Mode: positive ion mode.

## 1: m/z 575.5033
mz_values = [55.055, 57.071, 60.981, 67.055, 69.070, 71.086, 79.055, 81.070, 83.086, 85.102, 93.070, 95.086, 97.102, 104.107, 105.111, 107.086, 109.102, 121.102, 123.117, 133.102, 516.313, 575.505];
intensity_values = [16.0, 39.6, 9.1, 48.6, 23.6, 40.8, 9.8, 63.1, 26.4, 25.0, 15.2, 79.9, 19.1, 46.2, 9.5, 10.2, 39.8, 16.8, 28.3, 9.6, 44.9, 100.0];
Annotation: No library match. No formula scored well. Small ions: 133.102 C10H13+, 123.117 C9H15+, 121.102 C9H13+, 109.102 C8H13+, 107.086 C8H11+, 104.107 C5H14NO+, 97.102 C7H13+, 95.086 C7H11+, 93.070 C7H9+, 85.102 C6H13+, 83.086 C6H11+, 81.070 C6H9+, 79.055 C6H7+, 71.086 C5H11+, 69.070 C5H9+, 67.055 C5H7+, 57.071 C4H9+, 55.055 C4H7+. Retention time: 367 s.

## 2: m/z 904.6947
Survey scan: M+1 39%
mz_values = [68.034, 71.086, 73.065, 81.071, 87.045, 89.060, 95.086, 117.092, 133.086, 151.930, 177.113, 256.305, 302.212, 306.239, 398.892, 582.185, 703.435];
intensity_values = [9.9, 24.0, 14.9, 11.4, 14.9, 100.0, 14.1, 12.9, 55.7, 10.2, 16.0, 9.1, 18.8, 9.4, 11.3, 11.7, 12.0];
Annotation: [M+NH4]+ of C46H94O15; a weak lead is CCCCCCCCCCCCCCCCCCOCCOCCOCCOCCOCCOCCOCCOCCOCCOCCOCCOCCOCCOCCO or something close to it. Retention time: 372 s.
Annotated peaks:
71.086 C5H11+
73.065 C4H9O+
81.071 C6H9+
87.045 C4H7O2+
89.060 C4H9O2+
95.086 C7H11+
117.092 C6H13O2+
133.086 C6H13O3+
177.113 C8H17O4+
302.212 C19H28NO2+
Structure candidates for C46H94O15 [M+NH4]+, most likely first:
CCCCCCCCCCCCCCCCCCOCCOCCOCCOCCOCCOCCOCCOCCOCCOCCOCCOCCOCCOCCO 58%
other 42%

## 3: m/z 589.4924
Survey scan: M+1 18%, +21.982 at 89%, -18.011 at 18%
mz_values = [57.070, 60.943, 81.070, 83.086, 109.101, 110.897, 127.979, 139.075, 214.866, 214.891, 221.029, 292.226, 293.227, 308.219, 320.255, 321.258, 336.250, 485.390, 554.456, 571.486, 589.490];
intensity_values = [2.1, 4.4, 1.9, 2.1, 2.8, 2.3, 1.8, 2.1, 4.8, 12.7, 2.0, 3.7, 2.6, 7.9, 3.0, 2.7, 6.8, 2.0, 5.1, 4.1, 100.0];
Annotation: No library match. No formula scored well. Precursor loses H2O + NH3 to 554.456. Small ions: 109.101 C8H13+, 83.086 C6H11+, 81.070 C6H9+, 57.070 C4H9+. Retention time: 292 s.

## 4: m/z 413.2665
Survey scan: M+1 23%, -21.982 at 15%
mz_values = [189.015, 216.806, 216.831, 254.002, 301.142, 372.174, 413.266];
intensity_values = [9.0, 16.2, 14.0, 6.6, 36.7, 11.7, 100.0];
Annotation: [M+Na]+ of C24H38O4; a weak lead is Dioctyl Phthalate, CCCCCCCCOC(=O)c1ccccc1C(=O)OCCCCCCCC or something close to it. Retention time: 310 s.

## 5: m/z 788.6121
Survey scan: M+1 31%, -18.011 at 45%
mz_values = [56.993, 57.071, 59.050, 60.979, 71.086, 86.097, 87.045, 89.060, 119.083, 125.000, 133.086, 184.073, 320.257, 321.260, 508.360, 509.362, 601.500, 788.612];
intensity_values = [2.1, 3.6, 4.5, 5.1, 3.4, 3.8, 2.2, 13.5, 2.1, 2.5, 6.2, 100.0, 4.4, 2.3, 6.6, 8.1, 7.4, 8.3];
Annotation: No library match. No formula scored well. Small ions: 133.086 C6H13O3+, 89.060 C4H9O2+. Retention time: 364 s.

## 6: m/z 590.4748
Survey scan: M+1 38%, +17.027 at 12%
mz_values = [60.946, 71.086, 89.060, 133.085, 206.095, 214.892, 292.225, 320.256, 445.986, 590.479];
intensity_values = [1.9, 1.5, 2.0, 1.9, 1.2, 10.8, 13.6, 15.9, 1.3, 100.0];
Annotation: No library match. No formula scored well. Small ions: 89.060 C4H9O2+, 71.086 C5H11+. Retention time: 263 s.

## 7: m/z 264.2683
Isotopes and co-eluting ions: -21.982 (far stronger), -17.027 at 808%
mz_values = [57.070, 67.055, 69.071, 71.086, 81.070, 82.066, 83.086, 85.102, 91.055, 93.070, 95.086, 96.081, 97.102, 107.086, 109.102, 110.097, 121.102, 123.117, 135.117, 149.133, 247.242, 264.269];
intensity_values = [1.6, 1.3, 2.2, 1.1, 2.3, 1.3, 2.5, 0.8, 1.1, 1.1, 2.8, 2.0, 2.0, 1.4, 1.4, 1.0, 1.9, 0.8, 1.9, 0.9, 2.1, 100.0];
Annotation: A weak lead: FA 18:1 amide, C18H35NO, [M+H-H2O]+. Retention time: 279 s.
Annotated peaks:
57.070 C4H9+
67.055 C5H7+
69.071 C5H9+
71.086 C5H11+
81.070 C6H9+
82.066 C5H8N+
83.086 C6H11+
85.102 C6H13+
91.055 C7H7+
93.070 C7H9+
95.086 C7H11+
96.081 C6H10N+
97.102 C7H13+
107.086 C8H11+
109.102 C8H13+
110.097 C7H12N+
121.102 C9H13+
123.117 C9H15+
135.117 C10H15+
149.133 C11H17+
247.242 C18H31+
264.269 C18H34N+ (precursor)

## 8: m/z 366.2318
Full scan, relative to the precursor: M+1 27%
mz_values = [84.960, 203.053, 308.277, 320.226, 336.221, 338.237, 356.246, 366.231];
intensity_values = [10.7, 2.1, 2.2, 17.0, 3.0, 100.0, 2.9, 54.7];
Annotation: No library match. Ranked ion formulas (unconfirmed): C17H36NO5S+, score 0.15. Precursor loses CH2O2 to 320.226. Retention time: 281 s.

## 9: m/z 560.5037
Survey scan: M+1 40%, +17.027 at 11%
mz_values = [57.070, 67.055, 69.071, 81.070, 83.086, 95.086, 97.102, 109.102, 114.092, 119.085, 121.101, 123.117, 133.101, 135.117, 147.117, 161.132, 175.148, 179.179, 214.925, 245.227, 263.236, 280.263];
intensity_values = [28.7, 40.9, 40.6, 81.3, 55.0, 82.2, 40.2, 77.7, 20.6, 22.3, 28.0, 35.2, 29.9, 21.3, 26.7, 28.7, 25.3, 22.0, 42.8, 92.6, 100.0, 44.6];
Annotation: Ion formula C36H66NO3+; adduct and structure open. Retention time: 354 s.
Annotated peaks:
57.070 C4H9+
67.055 C5H7+
69.071 C5H9+
81.070 C6H9+
83.086 C6H11+
95.086 C7H11+
97.102 C7H13+
109.102 C8H13+
114.092 C6H12NO+
119.085 C9H11+
121.101 C9H13+
123.117 C9H15+
133.101 C10H13+
135.117 C10H15+
147.117 C11H15+
175.148 C13H19+
179.179 C13H23+
245.227 C18H29+

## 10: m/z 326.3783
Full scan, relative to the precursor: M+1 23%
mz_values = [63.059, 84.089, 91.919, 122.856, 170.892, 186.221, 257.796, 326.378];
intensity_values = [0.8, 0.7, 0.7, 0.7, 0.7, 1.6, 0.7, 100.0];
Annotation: Tentative composition C22H48N+. Retention time: 165 s.

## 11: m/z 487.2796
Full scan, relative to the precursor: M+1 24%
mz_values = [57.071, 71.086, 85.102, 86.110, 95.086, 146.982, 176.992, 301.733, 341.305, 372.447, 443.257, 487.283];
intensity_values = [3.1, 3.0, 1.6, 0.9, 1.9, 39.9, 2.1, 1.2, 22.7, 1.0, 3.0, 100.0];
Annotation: C23H45NaO7P+; most likely C23H45O7P as [M+Na]+. No structure assigned. Likely class: Glycerophospholipids. Retention time: 275 s.
Annotated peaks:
57.071 C4H9+
71.086 C5H11+
95.086 C7H11+
146.982 C2H5NaO4P+
176.992 C3H7NaO5P+
341.305 C21H41O3+
487.283 C23H45NaO7P+ (precursor)
Structure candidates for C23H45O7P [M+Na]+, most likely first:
CCCCCCCCCCCCCCCCCC(=O)OCC(O)COP1(=O)OCCO1 (in silico) 19%
other 81%

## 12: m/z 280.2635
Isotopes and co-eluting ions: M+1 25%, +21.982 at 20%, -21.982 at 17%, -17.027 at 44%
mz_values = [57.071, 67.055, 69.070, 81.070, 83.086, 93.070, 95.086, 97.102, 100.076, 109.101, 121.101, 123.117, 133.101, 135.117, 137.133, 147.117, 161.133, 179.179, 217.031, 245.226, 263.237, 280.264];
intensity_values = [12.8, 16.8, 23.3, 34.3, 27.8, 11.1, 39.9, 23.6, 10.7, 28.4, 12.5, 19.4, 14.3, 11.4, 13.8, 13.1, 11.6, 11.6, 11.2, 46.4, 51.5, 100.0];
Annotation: Ion formula C18H34NO+; adduct and structure open. Retention time: 356 s.
Annotated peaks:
57.071 C4H9+
67.055 C5H7+
69.070 C5H9+
81.070 C6H9+
83.086 C6H11+
93.070 C7H9+
95.086 C7H11+
97.102 C7H13+
100.076 C5H10NO+
109.101 C8H13+
121.101 C9H13+
123.117 C9H15+
133.101 C10H13+
135.117 C10H15+
137.133 C10H17+
147.117 C11H15+
179.179 C13H23+
245.226 C18H29+
263.237 C18H31O+
280.264 C18H34NO+ (precursor)

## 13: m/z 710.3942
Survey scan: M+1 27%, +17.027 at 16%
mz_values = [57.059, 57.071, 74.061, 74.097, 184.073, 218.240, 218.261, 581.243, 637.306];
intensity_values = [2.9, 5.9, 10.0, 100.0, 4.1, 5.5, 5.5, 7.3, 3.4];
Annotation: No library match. No formula scored well. Small ions: 74.097 C4H12N+, 74.061 C3H8NO+, 57.071 C4H9+. Retention time: 212 s.

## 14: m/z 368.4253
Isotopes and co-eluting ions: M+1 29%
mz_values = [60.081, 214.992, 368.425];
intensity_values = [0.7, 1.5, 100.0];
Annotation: Tentative composition C25H54N+. Retention time: 318 s.

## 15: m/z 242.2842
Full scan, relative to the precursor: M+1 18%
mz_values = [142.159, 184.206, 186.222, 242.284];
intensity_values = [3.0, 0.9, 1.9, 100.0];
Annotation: Likely Tetrabutylammonium, CCCC[N+](CCCC)(CCCC)CCCC or a close isomer (C16H36N, [M]+). Likely class: Organonitrogen compounds. Retention time: 272 s.
Annotated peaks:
142.159 C9H20N+
184.206 C12H26N+
186.222 C12H28N+
242.284 C16H36N+ (precursor)
Structure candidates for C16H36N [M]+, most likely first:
Tetrabutylammonium, CCCC[N+](CCCC)(CCCC)CCCC 48%
other 52%

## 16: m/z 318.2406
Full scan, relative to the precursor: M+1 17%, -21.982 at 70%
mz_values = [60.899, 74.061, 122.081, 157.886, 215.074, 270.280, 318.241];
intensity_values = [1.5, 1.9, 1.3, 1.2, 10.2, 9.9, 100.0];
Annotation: Ion formula C18H33NNaO2+; adduct and structure open. Another ion of the same compound would help confirm this. Retention time: 227 s.

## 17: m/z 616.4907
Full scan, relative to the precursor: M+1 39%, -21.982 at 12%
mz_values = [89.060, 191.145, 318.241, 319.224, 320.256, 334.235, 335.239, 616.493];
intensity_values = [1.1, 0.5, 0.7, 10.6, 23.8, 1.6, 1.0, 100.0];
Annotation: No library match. Ranked ion formulas (unconfirmed): C33H66N3O7+, score 0.24. Retention time: 350 s.

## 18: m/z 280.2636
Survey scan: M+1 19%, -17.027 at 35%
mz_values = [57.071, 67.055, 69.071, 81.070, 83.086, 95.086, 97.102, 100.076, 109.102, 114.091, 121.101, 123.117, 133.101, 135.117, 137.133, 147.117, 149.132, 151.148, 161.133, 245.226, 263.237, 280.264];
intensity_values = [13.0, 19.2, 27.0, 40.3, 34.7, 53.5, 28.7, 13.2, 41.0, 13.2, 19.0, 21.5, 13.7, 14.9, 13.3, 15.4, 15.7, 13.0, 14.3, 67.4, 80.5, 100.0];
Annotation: C18H34NO+; most likely C18H33NO as [M+H]+. No structure assigned. Retention time: 224 s.
Annotated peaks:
57.071 C4H9+
67.055 C5H7+
69.071 C5H9+
81.070 C6H9+
83.086 C6H11+
95.086 C7H11+
97.102 C7H13+
100.076 C5H10NO+
109.102 C8H13+
114.091 C6H12NO+
121.101 C9H13+
123.117 C9H15+
133.101 C10H13+
135.117 C10H15+
137.133 C10H17+
147.117 C11H15+
149.132 C11H17+
151.148 C11H19+
245.226 C18H29+
263.237 C18H31O+
280.264 C18H34NO+ (precursor)

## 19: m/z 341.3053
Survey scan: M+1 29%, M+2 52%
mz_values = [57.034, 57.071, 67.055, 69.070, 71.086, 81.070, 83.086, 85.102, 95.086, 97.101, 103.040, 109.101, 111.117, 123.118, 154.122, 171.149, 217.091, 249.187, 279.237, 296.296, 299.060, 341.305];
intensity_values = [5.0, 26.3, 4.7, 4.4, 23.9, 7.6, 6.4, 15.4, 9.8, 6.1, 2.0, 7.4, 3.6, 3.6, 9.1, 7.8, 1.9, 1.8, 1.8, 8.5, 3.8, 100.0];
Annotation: Probably MG 18:0, C21H42O4, as [M+H-H2O]+. Retention time: 244 s.
Annotated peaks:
57.034 C3H5O+
57.071 C4H9+
67.055 C5H7+
69.070 C5H9+
71.086 C5H11+
81.070 C6H9+
83.086 C6H11+
85.102 C6H13+
95.086 C7H11+
97.101 C7H13+
109.101 C8H13+
111.117 C8H15+
123.118 C9H15+
341.305 C21H41O3+ (precursor)

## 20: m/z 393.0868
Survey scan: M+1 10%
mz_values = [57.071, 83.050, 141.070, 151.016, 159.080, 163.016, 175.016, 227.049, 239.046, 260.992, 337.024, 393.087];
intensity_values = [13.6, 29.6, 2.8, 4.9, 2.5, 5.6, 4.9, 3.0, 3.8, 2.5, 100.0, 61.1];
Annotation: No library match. No formula scored well. Small ions: 83.050 C5H7O+, 57.071 C4H9+. Retention time: 208 s.

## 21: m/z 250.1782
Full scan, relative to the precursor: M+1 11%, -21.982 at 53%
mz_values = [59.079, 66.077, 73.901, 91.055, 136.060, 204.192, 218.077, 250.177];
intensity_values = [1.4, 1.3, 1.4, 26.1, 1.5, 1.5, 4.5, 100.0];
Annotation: [M+Na]+ of C13H25NO2; a weak lead is 13-aminotridec-8-enoic acid, NCCCCC=CCCCCCCC(=O)O or something close to it. Likely class: Fatty Acyls. Another ion of the same compound would help confirm this. Retention time: 315 s.
Annotated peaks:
91.055 C7H7+
250.177 C13H25NNaO2+ (precursor)

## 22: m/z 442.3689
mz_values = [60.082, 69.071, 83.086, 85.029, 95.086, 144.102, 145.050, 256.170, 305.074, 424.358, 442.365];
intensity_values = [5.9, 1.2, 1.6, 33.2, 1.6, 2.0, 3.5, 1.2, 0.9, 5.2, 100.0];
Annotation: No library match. Ranked ion formulas (unconfirmed): C29H48NO2+, score 0.96. Top candidate: [M+H]+ of C29H47NO2. Under C29H48NO2+: main product ions: 424.358 C29H46NO+, 144.102 C7H14NO2+, 95.086 C7H11+, 85.029 C4H5O2+, 83.086 C6H11+, 60.082 C3H10N+. The spectrum may be mixed. Retention time: 156 s.

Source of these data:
Sample origin: Mus musculus
Acquired on: Thermo Q Exactive HF-X Orbitrap
Preparation in this study: Flash-frozen liver crushed, extracted with water/methanol/MTBE with EquiSplash internal standard, reconstituted in IPA; RP C18 BEH LC, positive/negative switching, top 5 DDA on Q Exactive.
Extract: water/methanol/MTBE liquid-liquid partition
Material: liver
Strain: C57BL/6J
Method: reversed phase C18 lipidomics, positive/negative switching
Genotype: wild type
Data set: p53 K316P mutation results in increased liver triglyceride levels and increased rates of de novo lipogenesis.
